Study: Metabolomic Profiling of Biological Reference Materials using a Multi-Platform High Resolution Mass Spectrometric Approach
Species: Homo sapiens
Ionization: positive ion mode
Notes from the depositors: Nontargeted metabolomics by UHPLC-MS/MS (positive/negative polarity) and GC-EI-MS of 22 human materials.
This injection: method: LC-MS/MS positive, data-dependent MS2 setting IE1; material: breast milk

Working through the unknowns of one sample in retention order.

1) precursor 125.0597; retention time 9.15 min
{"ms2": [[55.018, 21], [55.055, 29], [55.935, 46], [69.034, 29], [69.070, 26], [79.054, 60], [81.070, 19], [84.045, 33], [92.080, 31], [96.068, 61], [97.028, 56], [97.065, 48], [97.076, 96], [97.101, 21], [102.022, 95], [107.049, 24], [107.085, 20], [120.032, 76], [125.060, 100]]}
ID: Likely formula C7H8O2 ([M+H]+, ion C7H9O2+).

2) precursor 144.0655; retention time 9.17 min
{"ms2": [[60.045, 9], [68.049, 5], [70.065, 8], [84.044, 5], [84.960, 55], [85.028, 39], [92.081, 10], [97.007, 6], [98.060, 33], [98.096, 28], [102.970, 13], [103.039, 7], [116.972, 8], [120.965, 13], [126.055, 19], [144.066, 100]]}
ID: Ion formula C6H10NO3+; adduct and structure open.

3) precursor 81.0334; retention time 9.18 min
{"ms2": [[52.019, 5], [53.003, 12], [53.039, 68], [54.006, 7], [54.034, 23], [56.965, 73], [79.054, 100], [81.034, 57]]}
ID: Ion formula C5H5O+; adduct and structure open.

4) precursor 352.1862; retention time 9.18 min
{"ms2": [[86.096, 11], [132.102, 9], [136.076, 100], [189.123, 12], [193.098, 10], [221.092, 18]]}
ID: Tentatively Tyr-Gly-Leu, CC(C)CC(NC(=O)CNC(=O)C(N)Cc1ccc(O)cc1)C(=O)O or a related isomer (C17H25N3O5, [M+H]+).
Ranked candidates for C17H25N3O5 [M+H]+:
  Tyr-Gly-Leu, CC(C)CC(NC(=O)CNC(=O)C(N)Cc1ccc(O)cc1)C(=O)O, p=0.24
  Tyr-Gly-Ile, CCC(C)C(NC(=O)CNC(=O)C(N)Cc1ccc(O)cc1)C(=O)O, p=0.07
  other, p=0.69
Peaks:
  86.096: C5H12N+
  132.102: C6H14NO2+
  136.076: C8H10NO+
  189.123: C8H17N2O3+ (loss of C9H9NO2)
  193.098: C10H13N2O2+ (loss of C7H13NO3)
  221.092: C11H13N2O3+ (loss of C6H13NO2)

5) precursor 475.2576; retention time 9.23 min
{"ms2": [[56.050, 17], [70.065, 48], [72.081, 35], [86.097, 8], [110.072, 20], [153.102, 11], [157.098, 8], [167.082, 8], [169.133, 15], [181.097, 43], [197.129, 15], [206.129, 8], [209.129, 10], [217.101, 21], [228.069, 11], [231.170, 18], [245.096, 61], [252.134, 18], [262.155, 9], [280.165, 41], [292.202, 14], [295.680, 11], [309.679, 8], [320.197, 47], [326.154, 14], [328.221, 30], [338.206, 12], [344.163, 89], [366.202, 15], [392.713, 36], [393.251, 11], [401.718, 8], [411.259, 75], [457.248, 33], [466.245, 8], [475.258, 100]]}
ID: Tentative composition C21H39N4O6S+.
Peaks:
  56.050: C3H6N+
  70.065: C4H8N+
  72.081: C4H10N+
  86.097: C5H12N+
  110.072: C5H8N3+
  153.102: C8H13N2O+
  157.098: C7H13N2O2+
  167.082: C8H11N2O2+
  169.133: C9H17N2O+
  181.097: C9H13N2O2+
  197.129: C10H17N2O2+
  206.129: C11H16N3O+
  209.129: C11H17N2O2+
  228.069: C10H14NO3S+
  231.170: C11H23N2O3+
  252.134: C12H18N3O3+
  262.155: C14H20N3O2+
  280.165: C14H22N3O3+ (loss of C7H17NO3S)
  292.202: C16H26N3O2+ (loss of C5H13NO4S)
  320.197: C17H26N3O3+ (loss of C4H13NO3S)
  338.206: C17H28N3O4+ (loss of C4H11NO2S)
  344.163: C15H26N3O4S+ (loss of C6H13NO2)
  366.202: C18H28N3O5+ (loss of C3H11NOS)
  393.251: C20H33N4O4+ (loss of CH6O2S)
  411.259: C20H35N4O5+ (loss of CH4OS)
  457.248: C21H37N4O5S+ (loss of H2O)
  475.258: C21H39N4O6S+ (precursor)

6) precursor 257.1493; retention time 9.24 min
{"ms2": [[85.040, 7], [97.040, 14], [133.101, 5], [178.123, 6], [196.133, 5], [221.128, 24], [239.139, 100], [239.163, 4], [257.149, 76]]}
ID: [M+H]+ of C12H20N2O4; best candidate, uncertain: O=C(O)CCCCCCC1OCC2NC(=O)NC21.
Ranked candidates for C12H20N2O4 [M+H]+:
  O=C(O)CCCCCCC1OCC2NC(=O)NC21, p=0.57
  other, p=0.43
Peaks:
  85.040: C3H5N2O+ (loss of C9H16O3)
  97.040: C4H5N2O+ (loss of C8H16O3)
  133.101: C10H13+ (loss of C2H8N2O4)
  178.123: C11H16NO+ (loss of CH5NO3)
  196.133: C11H18NO2+ (loss of CH3NO2)
  221.128: C12H17N2O2+ (loss of 2 H2O)
  239.139: C12H19N2O3+ (loss of H2O)
  257.149: C12H21N2O4+ (precursor)

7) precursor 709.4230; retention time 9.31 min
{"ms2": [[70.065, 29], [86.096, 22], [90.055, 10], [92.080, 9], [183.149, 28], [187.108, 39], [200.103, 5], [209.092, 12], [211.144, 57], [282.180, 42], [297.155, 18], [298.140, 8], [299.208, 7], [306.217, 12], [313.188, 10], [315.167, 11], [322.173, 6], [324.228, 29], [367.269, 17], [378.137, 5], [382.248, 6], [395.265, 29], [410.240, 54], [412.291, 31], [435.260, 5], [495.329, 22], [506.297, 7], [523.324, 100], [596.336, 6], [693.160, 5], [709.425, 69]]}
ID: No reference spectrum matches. No formula scored well. Small ions: 90.055 C3H8NO2+, 86.096 C5H12N+, 70.065 C4H8N+.

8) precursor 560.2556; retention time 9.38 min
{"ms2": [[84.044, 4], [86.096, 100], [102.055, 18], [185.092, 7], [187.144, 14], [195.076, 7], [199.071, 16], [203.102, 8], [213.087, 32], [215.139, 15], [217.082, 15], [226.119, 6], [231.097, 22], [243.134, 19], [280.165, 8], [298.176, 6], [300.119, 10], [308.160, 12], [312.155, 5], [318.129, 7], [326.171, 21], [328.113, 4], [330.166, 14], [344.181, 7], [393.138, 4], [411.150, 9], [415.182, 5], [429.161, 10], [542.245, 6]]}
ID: Tentative composition C23H38N5O11+.
Peaks:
  84.044: C4H6NO+
  86.096: C5H12N+
  102.055: C4H8NO2+
  185.092: C8H13N2O3+
  187.144: C9H19N2O2+
  195.076: C9H11N2O3+
  199.071: C8H11N2O4+
  203.102: C8H15N2O4+
  213.087: C9H13N2O4+
  215.139: C10H19N2O3+
  217.082: C8H13N2O5+
  226.119: C10H16N3O3+
  231.097: C9H15N2O5+
  243.134: C11H19N2O4+
  280.165: C14H22N3O3+
  298.176: C14H24N3O4+
  300.119: C12H18N3O6+
  308.160: C15H22N3O4+
  312.155: C14H22N3O5+
  318.129: C12H20N3O7+
  326.171: C15H24N3O5+
  328.113: C13H18N3O7+
  330.166: C14H24N3O6+
  344.181: C15H26N3O6+
  393.138: C16H25O11+ (loss of C7H13N5)
  411.150: C17H23N4O8+ (loss of C6H15NO3)
  415.182: C17H27N4O8+ (loss of C6H11NO3)
  429.161: C17H25N4O9+ (loss of C6H13NO2)
  542.245: C23H36N5O10+ (loss of H2O)

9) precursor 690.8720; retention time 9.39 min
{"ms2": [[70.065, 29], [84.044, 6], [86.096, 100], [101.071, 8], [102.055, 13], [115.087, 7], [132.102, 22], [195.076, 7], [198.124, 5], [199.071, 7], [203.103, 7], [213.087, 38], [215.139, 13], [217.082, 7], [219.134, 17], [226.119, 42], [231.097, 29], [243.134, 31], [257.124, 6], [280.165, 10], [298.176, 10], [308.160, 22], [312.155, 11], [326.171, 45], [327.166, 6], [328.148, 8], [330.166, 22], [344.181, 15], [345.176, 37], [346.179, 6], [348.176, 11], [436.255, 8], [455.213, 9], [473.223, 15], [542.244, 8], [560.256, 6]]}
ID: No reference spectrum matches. No formula scored well. Small ions: 132.102 C6H14NO2+, 115.087 C5H11N2O+, 102.055 C4H8NO2+, 101.071 C4H9N2O+, 86.096 C5H12N+, 84.044 C4H6NO+, 70.065 C4H8N+.

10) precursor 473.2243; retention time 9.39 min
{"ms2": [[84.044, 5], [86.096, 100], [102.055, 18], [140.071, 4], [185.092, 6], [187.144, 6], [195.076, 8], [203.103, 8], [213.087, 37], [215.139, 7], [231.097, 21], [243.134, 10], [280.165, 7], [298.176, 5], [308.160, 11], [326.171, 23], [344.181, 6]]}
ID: Likely formula C20H32N4O9 ([M+H]+, ion C20H33N4O9+).
Peaks:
  84.044: C4H6NO+
  86.096: C5H12N+
  102.055: C4H8NO2+
  140.071: C7H10NO2+
  185.092: C8H13N2O3+
  187.144: C9H19N2O2+
  195.076: C9H11N2O3+
  203.103: C8H15N2O4+
  213.087: C9H13N2O4+
  215.139: C10H19N2O3+
  231.097: C9H15N2O5+
  243.134: C11H19N2O4+
  280.165: C14H22N3O3+ (loss of C6H11NO6)
  298.176: C14H24N3O4+ (loss of C6H9NO5)
  308.160: C15H22N3O4+ (loss of C5H11NO5)
  326.171: C15H24N3O5+ (loss of C5H9NO4)
  344.181: C15H26N3O6+ (loss of C5H7NO3)

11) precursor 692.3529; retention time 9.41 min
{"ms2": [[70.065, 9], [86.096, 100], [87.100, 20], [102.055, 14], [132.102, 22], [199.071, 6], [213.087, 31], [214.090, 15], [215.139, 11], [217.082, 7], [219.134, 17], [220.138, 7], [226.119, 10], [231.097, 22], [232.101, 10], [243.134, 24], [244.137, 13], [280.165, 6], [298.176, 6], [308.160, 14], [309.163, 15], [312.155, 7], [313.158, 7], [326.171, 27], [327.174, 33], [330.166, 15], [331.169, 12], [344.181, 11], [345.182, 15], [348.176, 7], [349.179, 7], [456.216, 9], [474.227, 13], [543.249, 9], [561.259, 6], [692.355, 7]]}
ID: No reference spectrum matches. No formula scored well. Small ions: 132.102 C6H14NO2+, 102.055 C4H8NO2+, 86.096 C5H12N+, 70.065 C4H8N+.

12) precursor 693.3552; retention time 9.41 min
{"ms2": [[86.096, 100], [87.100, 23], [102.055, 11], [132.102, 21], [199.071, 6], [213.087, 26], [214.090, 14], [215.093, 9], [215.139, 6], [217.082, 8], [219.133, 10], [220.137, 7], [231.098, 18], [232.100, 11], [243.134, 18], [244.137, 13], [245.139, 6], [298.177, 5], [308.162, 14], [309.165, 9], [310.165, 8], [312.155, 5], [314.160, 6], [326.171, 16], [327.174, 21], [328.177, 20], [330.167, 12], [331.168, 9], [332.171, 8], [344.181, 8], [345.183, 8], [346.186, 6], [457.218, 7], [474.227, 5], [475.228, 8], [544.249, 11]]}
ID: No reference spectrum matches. No formula scored well. Small ions: 132.102 C6H14NO2+, 102.055 C4H8NO2+, 86.096 C5H12N+.

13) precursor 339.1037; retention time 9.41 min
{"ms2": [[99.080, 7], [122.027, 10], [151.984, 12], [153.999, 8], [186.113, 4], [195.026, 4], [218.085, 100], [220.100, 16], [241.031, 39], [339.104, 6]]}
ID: [M+H]+ of C12H22N2O5S2; best candidate, uncertain: CCCCCC(=O)NC(CSSCC(N)C(=O)O)C(=O)O. Class: Carboxylic acids and derivatives.
Ranked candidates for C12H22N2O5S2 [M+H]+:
  CCCCCC(=O)NC(CSSCC(N)C(=O)O)C(=O)O, p=0.64
  other, p=0.36
Peaks:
  99.080: C6H11O+
  122.027: C3H8NO2S+
  151.984: C3H6NO2S2+ (loss of C9H17NO3)
  153.999: C3H8NO2S2+ (loss of C9H15NO3)
  186.113: C9H16NO3+ (loss of C3H7NO2S2)
  195.026: C5H11N2O2S2+ (loss of C7H12O3)
  218.085: C9H16NO3S+ (loss of C3H7NO2S)
  220.100: C9H18NO3S+ (loss of C3H5NO2S)
  241.031: C6H13N2O4S2+ (loss of C6H10O)
  339.104: C12H23N2O5S2+ (precursor)

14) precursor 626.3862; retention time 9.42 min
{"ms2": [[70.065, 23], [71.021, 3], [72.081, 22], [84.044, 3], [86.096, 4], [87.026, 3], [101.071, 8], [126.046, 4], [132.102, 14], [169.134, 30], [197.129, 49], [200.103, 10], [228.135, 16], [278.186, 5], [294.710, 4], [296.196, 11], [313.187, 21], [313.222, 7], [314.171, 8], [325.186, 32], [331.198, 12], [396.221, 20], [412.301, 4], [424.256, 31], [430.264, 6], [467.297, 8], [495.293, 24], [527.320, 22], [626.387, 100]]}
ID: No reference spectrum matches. No formula scored well. Small ions: 169.134 C9H17N2O+, 132.102 C6H14NO2+, 101.071 C4H9N2O+, 86.096 C5H12N+, 84.044 C4H6NO+, 72.081 C4H10N+, 70.065 C4H8N+.

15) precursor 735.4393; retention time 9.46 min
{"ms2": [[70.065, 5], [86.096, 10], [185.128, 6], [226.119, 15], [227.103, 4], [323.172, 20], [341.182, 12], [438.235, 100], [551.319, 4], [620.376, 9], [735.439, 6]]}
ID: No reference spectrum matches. No formula scored well. Small ions: 86.096 C5H12N+, 70.065 C4H8N+.

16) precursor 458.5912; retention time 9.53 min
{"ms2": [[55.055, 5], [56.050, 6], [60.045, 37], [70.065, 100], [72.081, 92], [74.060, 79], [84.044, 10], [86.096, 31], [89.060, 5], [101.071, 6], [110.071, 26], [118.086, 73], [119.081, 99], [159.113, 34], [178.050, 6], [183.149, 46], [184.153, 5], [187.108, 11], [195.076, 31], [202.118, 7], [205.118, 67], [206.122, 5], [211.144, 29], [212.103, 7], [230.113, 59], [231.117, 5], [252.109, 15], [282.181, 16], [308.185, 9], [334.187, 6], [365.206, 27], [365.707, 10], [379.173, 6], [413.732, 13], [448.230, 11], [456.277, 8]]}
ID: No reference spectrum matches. No formula scored well. Small ions: 159.113 C7H15N2O2+, 119.081 C4H11N2O2+, 118.086 C5H12NO2+, 110.071 C5H8N3+, 101.071 C4H9N2O+, 86.096 C5H12N+, 84.044 C4H6NO+, 74.060 C3H8NO+, 72.081 C4H10N+, 70.065 C4H8N+, 60.045 C2H6NO+, 56.050 C3H6N+.
